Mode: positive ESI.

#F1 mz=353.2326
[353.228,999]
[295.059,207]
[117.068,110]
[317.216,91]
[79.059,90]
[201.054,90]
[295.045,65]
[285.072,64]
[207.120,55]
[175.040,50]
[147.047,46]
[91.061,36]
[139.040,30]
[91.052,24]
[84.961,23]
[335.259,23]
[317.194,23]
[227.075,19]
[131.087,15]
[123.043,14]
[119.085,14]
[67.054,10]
Ion formula probably C18H34NaO5+. This ion alone may not settle the call. Retention 5.2 min.

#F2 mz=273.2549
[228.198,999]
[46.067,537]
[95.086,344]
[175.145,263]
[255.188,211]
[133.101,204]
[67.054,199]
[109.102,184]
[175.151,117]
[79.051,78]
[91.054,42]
Precursor loses C2H7N to 228.198. By mass alone: 109.102 C8H13+, 95.086 C7H11+. No confident formula. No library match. Retention 5.2 min.

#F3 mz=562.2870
[545.255,999] = C26H41O12+ (NH3 lost)
[173.081,439] = C8H13O4+
[155.070,141] = C8H11O3+
[345.150,127]
[345.162,69]
[201.114,67] = C10H17O4+
[111.043,64] = C6H7O2+
[334.236,47] = C20H32NO3+
Ion formula probably C26H44NO12+. Estimated probability 0.69. Retention 5.2 min.

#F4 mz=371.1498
[285.077,999] = C16H13O5+ (C5H10O lost)
[297.076,867] = C17H13O5+ (C4H10O lost)
[371.153,589] = C21H23O6+ (precursor)
[299.091,569] = C17H15O5+ (C4H8O lost)
[267.007,431]
[355.077,395]
[283.063,393] = C16H11O5+ (C5H12O lost)
[284.070,374]
[281.049,342]
[199.078,329]
[315.082,318]
[227.073,270] = C14H11O3+ (C7H12O3 lost)
[307.158,253]
[282.055,242]
[73.047,225]
[153.068,208]
[137.060,204] = C8H9O2+
[179.033,192] = C9H7O4+ (C12H16O2 lost)
[214.064,185]
[353.150,181]
[250.971,143]
[325.144,130] = C20H21O4+ (CH2O2 lost)
[237.054,120] = C15H9O3+ (C6H14O3 lost)
[269.082,118] = C16H13O4+ (C5H10O2 lost)
[353.127,112]
[175.034,111]
[248.991,95]
[279.069,90]
[343.148,89]
[270.051,89]
[265.128,78]
[83.058,77]
[253.045,76]
[123.045,73] = C7H7O2+
[147.042,72]
[209.065,70]
Ion formula probably C21H23O6+. Estimated probability 0.83. Retention 5.2 min.

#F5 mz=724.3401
[724.334,999] = C32H54NO17+ (precursor)
[155.070,652] = C8H11O3+
[707.296,412]
[345.157,384] = C16H25O8+
[517.227,323] = C24H37O12+
[431.188,257]
[69.035,215] = C4H5O+
[241.109,211] = C12H17O5+
[259.117,185] = C12H19O6+
[603.261,145] = C28H43O14+ (C4H11NO3 lost)
[327.151,140]
[621.275,139] = C28H45O15+ (C4H9NO2 lost)
[535.226,115] = C20H39O16+ (C12H15NO lost)
[173.078,98]
[689.316,73]
[363.162,59] = C23H23O4+
[535.254,57]
[449.204,52] = C20H33O11+
[413.190,50]
[449.189,39] = C16H33O14+
[191.094,39]
[603.281,30] = C25H47O16+ (C7H7NO lost)
Ion formula probably C32H54NO17+. This scan alone may not settle the call. Estimated probability 0.81. Retention 5.2 min.

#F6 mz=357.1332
[243.065,999] = C14H11O4+ (C6H10O2 lost)
[301.069,954] = C16H13O6+ (C4H8 lost)
[247.096,538] = C14H15O4+ (C6H6O2 lost)
[161.024,505] = C9H5O3+ (C11H16O3 lost)
[241.048,390] = C14H9O4+ (C6H12O2 lost)
[255.067,299] = C15H11O4+ (C5H10O2 lost)
[191.035,237] = C10H7O4+ (C10H14O2 lost)
[286.047,222]
[269.042,203]
[273.074,177] = C15H13O5+ (C5H8O lost)
[213.051,149]
[137.023,138] = C7H5O3+
[227.070,117] = C14H11O3+ (C6H10O3 lost)
[212.046,117]
[245.084,111]
[294.241,106]
[271.051,97]
[185.057,95]
[283.065,91]
[277.219,67]
[68.999,67]
[229.088,65] = C14H13O3+ (C6H8O3 lost)
[187.081,59]
[163.046,58]
[199.038,57] = C12H7O3+ (C8H14O3 lost)
[171.038,56]
[215.079,55]
[205.049,54] = C11H9O4+ (C9H12O2 lost)
[95.052,52]
[117.076,52]
[241.060,51]
[179.035,50] = C9H7O4+ (C11H14O2 lost)
[153.056,50] = C8H9O3+
[329.144,49]
[151.038,43] = C8H7O3+
[231.072,41]
Ion C20H21O6+, likely [M+H]+ of C20H20O6; structure open. This scan alone may not settle the call. Estimated probability 0.74. Retention 5.2 min.
Chance of each structure for C20H20O6 [M+H]+: 0.10 Licofuranone, COc1c(CC=C(C)C)c(O)cc(O)c1C1Oc2cc(O)ccc2C1=O | 0.90 not listed

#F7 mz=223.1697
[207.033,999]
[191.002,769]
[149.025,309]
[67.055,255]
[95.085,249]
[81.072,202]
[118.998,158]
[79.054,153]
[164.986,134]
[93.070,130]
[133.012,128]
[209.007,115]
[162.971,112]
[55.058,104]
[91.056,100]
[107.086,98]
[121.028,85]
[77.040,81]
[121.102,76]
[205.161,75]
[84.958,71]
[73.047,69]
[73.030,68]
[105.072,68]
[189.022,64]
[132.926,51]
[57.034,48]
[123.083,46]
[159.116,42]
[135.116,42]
Ion C14H23O2+, likely [M+H]+ of C14H22O2; structure open. Much of the strong signal is not assigned to this ion. Retention 5.3 min.

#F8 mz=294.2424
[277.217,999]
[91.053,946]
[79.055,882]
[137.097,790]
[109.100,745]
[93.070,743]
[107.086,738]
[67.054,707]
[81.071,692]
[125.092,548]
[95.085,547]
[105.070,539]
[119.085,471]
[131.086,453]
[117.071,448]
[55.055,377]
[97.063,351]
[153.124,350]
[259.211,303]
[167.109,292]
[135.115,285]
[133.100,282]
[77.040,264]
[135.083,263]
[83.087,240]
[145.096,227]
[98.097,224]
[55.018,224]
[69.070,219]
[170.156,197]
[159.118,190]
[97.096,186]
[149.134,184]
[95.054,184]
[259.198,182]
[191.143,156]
Precursor loses NH3 to 277.217. Candidate ion formulas, none certain: C18H32NO2+, score 0.86. Assuming C18H32NO2+: main product ions: 277.217 C18H29O2+, 191.143 C13H19O+, 170.156 C10H20NO+, 167.109 C10H15O2+, 159.118 C12H15+, 149.134 C11H17+, 137.097 C9H13O+, 133.100 C10H13+, 131.086 C10H11+, 119.085 C9H11+, 117.071 C9H9+, 107.086 C8H11+, 105.070 C8H9+, 95.085 C7H11+, 93.070 C7H9+, 91.053 C7H7+, 81.071 C6H9+, 79.055 C6H7+, 77.040 C6H5+, 69.070 C5H9+, 67.054 C5H7+, 55.055 C4H7+, 55.018 C3H3O+. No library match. Retention 5.3 min.

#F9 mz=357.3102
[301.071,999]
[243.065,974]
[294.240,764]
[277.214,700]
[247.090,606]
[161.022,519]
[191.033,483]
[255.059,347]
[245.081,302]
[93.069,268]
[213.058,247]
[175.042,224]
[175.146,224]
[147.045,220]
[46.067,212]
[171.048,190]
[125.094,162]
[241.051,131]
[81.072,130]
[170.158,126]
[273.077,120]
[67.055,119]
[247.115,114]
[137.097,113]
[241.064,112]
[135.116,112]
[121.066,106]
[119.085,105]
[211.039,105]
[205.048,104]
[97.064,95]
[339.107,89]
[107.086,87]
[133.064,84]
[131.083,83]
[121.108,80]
By mass alone: 67.055 C5H7+. No confident formula. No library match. Retention 5.3 min.

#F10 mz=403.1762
[119.049,999] = C8H7O+
[343.154,192] = C20H23O5+ (C2H4O2 lost)
[111.041,144]
[195.067,139] = C10H11O4+
[153.057,129]
[137.060,122] = C8H9O2+
[191.037,94]
[283.119,76] = C14H19O6+ (C8H8O lost)
[91.056,69] = C7H7+
[247.089,57]
[209.120,52]
[129.050,52]
[287.096,46]
[278.142,45]
Ion formula probably C22H27O7+. Estimated probability 0.57. Retention 5.3 min.

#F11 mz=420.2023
[119.049,999] = C8H7O+
[283.117,439] = C14H19O6+ (C8H11NO lost)
[265.109,306] = C14H17O5+ (C8H13NO2 lost)
[195.065,190] = C10H11O4+
[111.043,108] = C6H7O2+
[137.059,93] = C8H9O2+
[403.217,92]
[283.134,86] = C18H19O3+ (C4H11NO4 lost)
[129.053,65]
[343.173,63] = C17H27O7+ (C5H3N lost)
[167.066,44]
Ion C22H30NO7+, likely [M+NH4]+ of C22H26O7; structure open. Estimated probability 0.87. Retention 5.3 min.

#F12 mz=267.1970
[249.183,999] = C16H25O2+ (H2O lost)
[137.097,353] = C9H13O+ (C7H14O2 lost)
[95.086,353] = C7H11+ (C9H16O3 lost)
[91.053,345]
[79.056,268]
[69.074,250]
[107.086,250] = C8H11+ (C8H16O3 lost)
[105.070,247] = C8H9+ (C8H18O3 lost)
[67.053,247] = C5H7+
[77.037,238]
[81.072,217]
[41.046,193]
[55.054,179] = C4H7+
[55.021,179]
[83.049,165] = C5H7O+ (C11H20O2 lost)
[81.024,163]
[71.051,102]
[111.078,95]
[57.073,91]
[99.079,60]
[83.089,55]
[77.043,53]
[45.041,40]
Ion C16H27O3+, likely [M+H]+ of C16H26O3; structure open. Estimated probability 0.73. Retention 5.3 min.

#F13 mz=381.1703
[381.170,999] = C23H25O5+ (precursor)
[295.094,410] = C18H15O4+ (C5H10O lost)
[325.104,254]
[323.092,205] = C19H15O5+ (C4H10 lost)
[351.125,141] = C21H19O5+ (C2H6 lost)
[153.019,138] = C7H5O4+
[310.086,108]
[279.072,84]
[251.073,80]
[267.074,56]
[282.093,54]
[195.032,51]
[293.039,51]
[149.027,45]
[311.089,40]
[313.074,32]
[69.071,30] = C5H9+
[265.089,30]
[239.080,28]
[235.076,28] = C16H11O2+ (C7H14O3 lost)
[179.040,24]
[213.096,20]
[167.039,18]
[151.042,17]
[337.115,17]
Ion C23H25O5+, likely [M+H]+ of C23H24O5; structure open. Estimated probability 0.77. Retention 5.4 min.
Chance of each structure for C23H24O5 [M+H]+: 0.15 COc1c(O)cc(-c2coc3cc(C)cc(OC)c3c2=O)cc1CC=C(C)C | 0.05 COc1cc2c(cc1CC=C(C)C)C(=O)C(=Cc1ccc(OC)c(OC)c1)O2 | 0.04 COc1ccc(-c2oc3cc(C)cc(O)c3c(=O)c2CC=C(C)C)cc1OC | 0.04 COc1ccc(-c2oc3cccc(OC)c3c(=O)c2CC=C(C)C)c(OC)c1 | 0.03 COc1ccc(-c2coc3cc(OC)c(CC=C(C)C)c(OC)c3c2=O)cc1 | 0.69 not listed

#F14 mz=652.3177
[155.069,999] = C8H11O3+
[345.152,764]
[549.250,615] = C25H41O13+ (C4H9NO2 lost)
[241.101,560] = C19H13+
[635.277,501]
[69.035,375] = C4H5O+
[173.078,317]
[463.221,290] = C21H35O11+ (C8H15NO4 lost)
[517.230,194] = C24H37O12+ (C5H13NO3 lost)
[431.182,177]
[205.110,152]
[259.118,136] = C12H19O6+
[377.180,124] = C17H29O9+
[291.138,121] = C20H19O2+
[413.166,87] = C16H29O12+
[101.060,86] = C5H9O2+
[119.071,46] = C5H11O3+
[259.137,46]
Ion formula probably C29H50NO15+. Class: Carboxylic acids and derivatives. This scan alone may not settle the call. Estimated probability 0.75. Retention 5.4 min.

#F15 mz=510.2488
[145.067,999]
[107.049,877] = C7H7O+
[163.076,806] = C10H11O2+
[193.084,752] = C11H13O3+
[327.082,652]
[493.207,400]
[469.136,312]
[343.156,301] = C20H23O5+ (C9H13NO2 lost)
[181.090,291]
[251.101,286]
[492.199,240]
[265.138,235]
[121.064,198] = C8H9O+
[119.052,157]
[159.081,136] = C11H11O+
[307.136,126] = C20H19O3+
[131.084,124]
[147.084,87]
[105.072,74]
[95.055,70]
[325.139,65]
[265.116,59]
[177.091,48] = C11H13O2+
Ion formula probably C29H36NO7+. This scan alone may not settle the call. Estimated probability 0.83. Retention 5.4 min.

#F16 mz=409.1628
[182.089,999]
[107.046,714] = C5H8NaO+
[108.053,667]
[253.099,628] = C20H13+ (C2H13NaO6 lost)
[80.049,530]
[133.068,455]
[105.070,405] = C8H9+
[181.083,398] = C8H14NaO3+
[377.086,192]
[91.056,188]
[134.067,114]
Ion C22H26NaO6+, likely [M+Na]+ of C22H26O6; structure open. This ion alone may not settle the call. Estimated probability 0.86. Retention 5.4 min.

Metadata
Source given for the study: unidentified soil organisms
MS platform: TripleTOF 5600
Sample: material: soil; method: positive mode, TripleTOF 5600
Dataset: Nitrogen deposition soil samples
